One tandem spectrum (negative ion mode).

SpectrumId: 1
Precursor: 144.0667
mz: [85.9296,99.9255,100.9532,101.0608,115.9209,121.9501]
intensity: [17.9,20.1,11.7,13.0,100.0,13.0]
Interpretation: Composition C6H10NO3-; not identified further. A better scan would help confirm this. Some main peaks are unassigned, so the spectrum may be mixed. RT = 2.1 min CE 57.

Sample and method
Organism listed for the study: Eggerthella lenta
Instrument: Thermo Q Exactive HF hybrid Orbitrap
This injection: sample: HR_2243_TP3i_3; chromatography: HILIC; ACQUITY UPLC BEH Amide (150 x 2.1mm,1.7um); time point: TP3; strain: 2243; material: Bacterial culture supernatant
Data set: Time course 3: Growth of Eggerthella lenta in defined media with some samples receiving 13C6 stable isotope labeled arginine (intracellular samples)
